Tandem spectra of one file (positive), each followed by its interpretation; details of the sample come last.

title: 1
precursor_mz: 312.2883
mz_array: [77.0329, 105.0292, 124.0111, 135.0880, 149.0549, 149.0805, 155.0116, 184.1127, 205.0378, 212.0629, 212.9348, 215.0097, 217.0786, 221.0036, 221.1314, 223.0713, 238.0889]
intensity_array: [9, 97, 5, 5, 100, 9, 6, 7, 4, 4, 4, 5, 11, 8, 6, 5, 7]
Tentative composition C19H38NO2+. Much of the strong signal is not assigned to this ion. Eluted at 66 s.

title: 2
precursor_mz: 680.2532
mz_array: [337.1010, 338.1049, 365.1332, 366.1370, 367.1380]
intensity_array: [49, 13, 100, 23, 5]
Formula candidates: C32H42NO15+ (score 0.32, explains 96%). Eluted at 159 s.

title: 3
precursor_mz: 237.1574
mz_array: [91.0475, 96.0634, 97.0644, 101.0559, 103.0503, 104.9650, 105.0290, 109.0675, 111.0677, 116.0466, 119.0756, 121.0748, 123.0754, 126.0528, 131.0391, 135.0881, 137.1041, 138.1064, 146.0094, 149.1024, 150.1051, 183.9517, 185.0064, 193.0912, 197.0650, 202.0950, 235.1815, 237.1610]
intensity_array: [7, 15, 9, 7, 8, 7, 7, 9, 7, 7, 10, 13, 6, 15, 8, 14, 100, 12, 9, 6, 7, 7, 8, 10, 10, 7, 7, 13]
By mass alone: 97.0644 C6H9O+. Eluted at 164 s.

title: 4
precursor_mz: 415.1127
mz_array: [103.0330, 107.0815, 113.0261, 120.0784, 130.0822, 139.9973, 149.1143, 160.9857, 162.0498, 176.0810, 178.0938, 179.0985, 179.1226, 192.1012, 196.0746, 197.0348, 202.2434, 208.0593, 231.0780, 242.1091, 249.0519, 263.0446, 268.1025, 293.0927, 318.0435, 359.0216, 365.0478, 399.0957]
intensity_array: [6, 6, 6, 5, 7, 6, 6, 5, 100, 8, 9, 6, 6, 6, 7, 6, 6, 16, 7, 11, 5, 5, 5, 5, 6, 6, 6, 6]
The ion is C20H19N2O8+. This scan alone may not settle the call. Eluted at 164 s.
Annotated peaks: m/z 120.0784 C8H10N+; m/z 196.0746 C13H10NO+; m/z 208.0593 C10H10NO4+; m/z 231.0780 C17H11O+ loss of C3H8N2O7; m/z 249.0519 C16H9O3+ loss of C4H10N2O5
Ranked candidates for C10H9NO4 [2M+H]+: 2-(6-hydroxy-2-oxo-1,3-dihydroindol-3-yl)acetic acid, O=C(O)CC1C(=O)Nc2cc(O)ccc21 (24%); 2-(5-hydroxy-2-oxo-1,3-dihydroindol-3-yl)acetic acid, O=C(O)CC1C(=O)Nc2ccc(O)cc21 (in silico) (6%); 2-(7-hydroxy-2-oxo-1,3-dihydroindol-3-yl)acetic acid, O=C(O)CC1C(=O)Nc2c(O)cccc21 (3%); 8-hydroxy-2-oxo-3,4-dihydro-1H-quinoline-4-carboxylic acid, O=C1CC(C(=O)O)c2cccc(O)c2N1 (3%); other (64%)

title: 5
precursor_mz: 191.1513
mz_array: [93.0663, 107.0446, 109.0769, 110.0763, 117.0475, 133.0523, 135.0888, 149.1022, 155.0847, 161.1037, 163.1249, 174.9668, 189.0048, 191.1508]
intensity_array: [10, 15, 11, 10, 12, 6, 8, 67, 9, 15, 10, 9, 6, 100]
Losses from the precursor: C3H6 to 149.1022, C4H8 to 135.0888. Eluted at 180 s.

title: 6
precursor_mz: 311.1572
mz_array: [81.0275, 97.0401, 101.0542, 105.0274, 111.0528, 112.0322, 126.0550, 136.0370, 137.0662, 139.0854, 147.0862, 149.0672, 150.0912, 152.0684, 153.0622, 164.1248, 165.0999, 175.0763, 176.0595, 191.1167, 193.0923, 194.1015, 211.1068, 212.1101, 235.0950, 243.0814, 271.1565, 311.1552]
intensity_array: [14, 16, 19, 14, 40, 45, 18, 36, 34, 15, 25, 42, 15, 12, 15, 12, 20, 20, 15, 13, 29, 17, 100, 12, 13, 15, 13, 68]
Losses from the precursor: C6H10O4 to 165.0999. Eluted at 188 s.

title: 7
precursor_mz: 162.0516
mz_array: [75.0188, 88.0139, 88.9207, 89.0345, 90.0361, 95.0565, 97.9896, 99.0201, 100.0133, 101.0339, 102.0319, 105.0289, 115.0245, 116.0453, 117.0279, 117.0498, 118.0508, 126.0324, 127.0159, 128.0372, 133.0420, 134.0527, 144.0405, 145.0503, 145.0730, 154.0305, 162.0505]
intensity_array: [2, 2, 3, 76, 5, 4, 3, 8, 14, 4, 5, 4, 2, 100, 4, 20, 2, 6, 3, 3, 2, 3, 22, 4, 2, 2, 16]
Formula candidates: C4H8N3O4+ (score 0.17, explains 46%). Losses from the precursor: H2O to 144.0405, CH2O2 to 116.0453. Eluted at 189 s.

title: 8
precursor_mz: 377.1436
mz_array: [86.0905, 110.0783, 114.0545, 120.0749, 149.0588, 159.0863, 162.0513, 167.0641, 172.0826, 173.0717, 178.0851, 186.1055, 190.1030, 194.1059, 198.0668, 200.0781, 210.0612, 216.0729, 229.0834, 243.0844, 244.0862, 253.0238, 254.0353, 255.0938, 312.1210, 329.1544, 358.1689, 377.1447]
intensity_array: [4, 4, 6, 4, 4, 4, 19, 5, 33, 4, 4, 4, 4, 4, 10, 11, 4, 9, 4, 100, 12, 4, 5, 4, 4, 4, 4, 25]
[M+H]+ of C17H20N4O6, probably Riboflavin, Cc1cc2nc3c(=O)[nH]c(=O)nc-3n(CC(O)C(O)C(O)CO)c2cc1C. Class: Pteridines and derivatives. Eluted at 194 s.
Annotated peaks: m/z 114.0545 C5H8NO2+; m/z 120.0749 C3H10N3O2+; m/z 149.0588 C9H9O2+; m/z 167.0641 C4H11N2O5+; m/z 178.0851 C10H12NO2+ loss of C7H9N3O4; m/z 200.0781 C8H12N2O4+•; m/z 216.0729 C11H10N3O2+ loss of C6H11NO4; m/z 255.0938 C11H15N2O5+ loss of C6H6N2O; m/z 377.1447 precursor
Ranked candidates for C17H20N4O6 [M+H]+: Riboflavin, Cc1cc2nc3c(=O)[nH]c(=O)nc-3n(CC(O)C(O)C(O)CO)c2cc1C (80%); Cc1cc2nc(-c3nnco3)c(=O)n(CC(O)C(O)C(O)CO)c2cc1C (5%); Cc1cc2nc3[nH]c(=O)n(CC(O)C(O)C(O)CO)c(=O)c3nc2cc1C (4%); other (11%)

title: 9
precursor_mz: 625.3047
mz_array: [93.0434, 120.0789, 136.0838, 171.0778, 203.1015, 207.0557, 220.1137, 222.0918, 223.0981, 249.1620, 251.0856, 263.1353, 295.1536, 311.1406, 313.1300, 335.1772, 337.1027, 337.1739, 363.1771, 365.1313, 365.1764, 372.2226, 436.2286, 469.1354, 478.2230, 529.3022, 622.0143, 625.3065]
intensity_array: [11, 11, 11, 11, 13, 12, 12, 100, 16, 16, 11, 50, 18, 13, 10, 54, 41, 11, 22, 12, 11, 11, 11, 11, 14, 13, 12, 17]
By mass alone: 120.0789 C8H10N+, 93.0434 C5H5N2+. Eluted at 223 s.

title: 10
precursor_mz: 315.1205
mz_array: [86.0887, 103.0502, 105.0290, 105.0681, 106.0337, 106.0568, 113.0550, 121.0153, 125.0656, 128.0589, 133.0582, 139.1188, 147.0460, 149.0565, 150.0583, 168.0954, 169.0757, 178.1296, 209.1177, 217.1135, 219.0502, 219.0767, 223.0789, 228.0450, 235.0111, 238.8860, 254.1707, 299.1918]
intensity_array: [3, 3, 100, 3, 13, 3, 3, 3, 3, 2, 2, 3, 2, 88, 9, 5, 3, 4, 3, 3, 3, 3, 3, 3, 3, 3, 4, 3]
The ion is C18H19O5+. Much of the strong signal is not assigned to this ion. Eluted at 225 s.

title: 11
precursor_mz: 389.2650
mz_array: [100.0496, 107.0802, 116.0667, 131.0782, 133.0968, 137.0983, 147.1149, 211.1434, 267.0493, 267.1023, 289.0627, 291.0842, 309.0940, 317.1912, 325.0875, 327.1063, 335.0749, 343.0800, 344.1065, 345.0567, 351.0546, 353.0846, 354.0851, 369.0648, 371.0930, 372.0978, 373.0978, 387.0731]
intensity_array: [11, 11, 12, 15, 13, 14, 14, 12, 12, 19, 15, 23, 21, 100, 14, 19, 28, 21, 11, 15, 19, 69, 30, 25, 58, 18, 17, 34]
By mass alone: 147.1149 C11H15+, 107.0802 C3H11N2O2+. Eluted at 244 s.

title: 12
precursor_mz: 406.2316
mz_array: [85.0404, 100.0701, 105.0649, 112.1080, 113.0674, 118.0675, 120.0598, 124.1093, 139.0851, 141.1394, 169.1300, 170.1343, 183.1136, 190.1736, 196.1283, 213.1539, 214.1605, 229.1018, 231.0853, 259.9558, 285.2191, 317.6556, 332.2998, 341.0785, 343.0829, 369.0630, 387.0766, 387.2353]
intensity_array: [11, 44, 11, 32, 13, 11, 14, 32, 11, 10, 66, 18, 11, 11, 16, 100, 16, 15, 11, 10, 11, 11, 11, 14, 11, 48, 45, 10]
Tentative composition C21H32N3O5+. This scan alone may not settle the call. Much of the strong signal is not assigned to this ion. Eluted at 245 s.

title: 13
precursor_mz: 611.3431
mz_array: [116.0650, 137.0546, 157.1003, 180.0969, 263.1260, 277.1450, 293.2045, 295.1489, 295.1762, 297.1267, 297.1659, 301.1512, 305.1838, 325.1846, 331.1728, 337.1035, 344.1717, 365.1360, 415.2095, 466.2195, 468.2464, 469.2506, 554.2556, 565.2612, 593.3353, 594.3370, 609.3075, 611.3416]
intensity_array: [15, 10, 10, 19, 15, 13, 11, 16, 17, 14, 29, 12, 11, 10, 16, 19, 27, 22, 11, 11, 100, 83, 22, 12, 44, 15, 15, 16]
By mass alone: 157.1003 C12H13+. Eluted at 257 s.

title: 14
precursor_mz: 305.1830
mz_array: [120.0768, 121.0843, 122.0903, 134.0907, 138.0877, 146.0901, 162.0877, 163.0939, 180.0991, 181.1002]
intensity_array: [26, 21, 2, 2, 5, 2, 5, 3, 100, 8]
Formula candidates: C17H25N2O3+ (score 0.10, explains 53%). By mass alone: 121.0843 C5H13O3+. Eluted at 270 s.

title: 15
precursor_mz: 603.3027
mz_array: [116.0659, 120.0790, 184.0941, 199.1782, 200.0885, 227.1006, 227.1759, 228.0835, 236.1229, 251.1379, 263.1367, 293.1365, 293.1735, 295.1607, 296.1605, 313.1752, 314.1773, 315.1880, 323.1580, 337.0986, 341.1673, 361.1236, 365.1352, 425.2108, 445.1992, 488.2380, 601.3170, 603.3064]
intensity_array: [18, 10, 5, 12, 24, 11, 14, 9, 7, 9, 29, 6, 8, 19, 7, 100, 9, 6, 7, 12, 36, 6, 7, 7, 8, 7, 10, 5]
Formula candidates: C35H43N2O7+ (score 0.22, explains 87%). By mass alone: 120.0790 C8H10N+. Eluted at 274 s.

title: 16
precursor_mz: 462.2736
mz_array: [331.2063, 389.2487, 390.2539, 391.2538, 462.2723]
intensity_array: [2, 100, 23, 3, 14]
Tentative composition C21H42NaO9+. What was isolated is the M+1 isotope of that ion. Eluted at 282 s.

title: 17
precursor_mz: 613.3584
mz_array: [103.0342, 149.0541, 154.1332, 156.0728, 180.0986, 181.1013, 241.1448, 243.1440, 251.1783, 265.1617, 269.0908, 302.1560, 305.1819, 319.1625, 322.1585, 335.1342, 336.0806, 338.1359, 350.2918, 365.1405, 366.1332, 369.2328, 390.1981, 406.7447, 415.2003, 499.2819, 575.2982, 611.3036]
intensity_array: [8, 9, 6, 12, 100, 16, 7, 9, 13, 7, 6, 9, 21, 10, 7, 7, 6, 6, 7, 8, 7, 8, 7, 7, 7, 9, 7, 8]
Tentative composition C33H49N4O7+. Eluted at 296 s.
Annotated peaks: m/z 149.0541 C4H9N2O4+; m/z 251.1783 C19H23+; m/z 269.0908 C15H13N2O3+; m/z 302.1560 C14H24NO6+; m/z 305.1819 C17H25N2O3+; m/z 319.1625 C17H23N2O4+; m/z 322.1585 C12H24N3O7+; m/z 335.1342 C20H19N2O3+; m/z 338.1359 C20H20NO4+; m/z 365.1405 C16H21N4O6+; m/z 390.1981 C20H28N3O5+

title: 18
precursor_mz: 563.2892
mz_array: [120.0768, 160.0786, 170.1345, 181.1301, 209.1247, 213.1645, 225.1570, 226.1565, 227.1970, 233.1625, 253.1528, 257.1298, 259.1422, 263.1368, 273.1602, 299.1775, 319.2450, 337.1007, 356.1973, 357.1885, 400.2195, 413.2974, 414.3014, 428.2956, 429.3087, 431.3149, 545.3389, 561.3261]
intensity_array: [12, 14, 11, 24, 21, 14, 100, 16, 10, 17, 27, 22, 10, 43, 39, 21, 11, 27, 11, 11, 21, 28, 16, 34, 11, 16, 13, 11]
Unassigned. Eluted at 297 s.

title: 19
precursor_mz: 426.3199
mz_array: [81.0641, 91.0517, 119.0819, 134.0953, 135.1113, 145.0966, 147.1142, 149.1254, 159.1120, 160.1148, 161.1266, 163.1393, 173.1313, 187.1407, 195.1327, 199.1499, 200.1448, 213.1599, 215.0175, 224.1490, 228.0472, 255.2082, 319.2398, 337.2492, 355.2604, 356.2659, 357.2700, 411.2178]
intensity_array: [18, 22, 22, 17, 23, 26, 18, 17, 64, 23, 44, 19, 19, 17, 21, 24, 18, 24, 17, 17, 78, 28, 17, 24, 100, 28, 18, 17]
The ion is C24H44NO5+. Much of the strong signal is not assigned to this ion. Eluted at 300 s.

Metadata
Organism: Mus musculus
Acquired on: maXis
Material: feces
Strain: C57BL/6NHsd
Title: Letrozole Treated Mice Fecal Metabolome
MassIVE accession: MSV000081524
